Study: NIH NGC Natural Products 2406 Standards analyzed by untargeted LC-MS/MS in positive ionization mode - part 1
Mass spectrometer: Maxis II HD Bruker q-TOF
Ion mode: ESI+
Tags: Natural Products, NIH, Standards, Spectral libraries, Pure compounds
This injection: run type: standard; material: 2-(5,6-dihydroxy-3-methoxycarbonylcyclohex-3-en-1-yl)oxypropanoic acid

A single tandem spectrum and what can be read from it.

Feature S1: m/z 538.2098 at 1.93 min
79.053|4 93.032|22 94.034|8 97.066|5 [C6H9O+] 121.031|8 123.020|8
125.059|26 [C7H9O2+] 126.062|9 126.839|3 139.039|6 [C7H7O3+] 141.055|7 [C7H9O3+] 149.129|3
153.056|100 [C8H9O3+] 166.058|8 175.080|5 197.082|52 [C10H13O4+] 205.200|9 207.062|4
211.064|8 223.073|4 227.027|6 243.087|49 [C11H15O6+] 244.094|13 245.019|3
246.088|6 248.093|6 [C13H14NO4+] 260.015|4 264.164|4 269.119|5 [C17H17O3+] 278.130|6
305.050|3 307.090|5 311.126|7 [C19H19O4+] 338.088|6 351.180|4 460.122|3
ID: [2M+NH4]+ of C11H16O7, probably COC(=O)C1=CC(O)C(O)C(OC(C)C(=O)O)C1. This ion alone may not settle the call. Confidence 0.82.
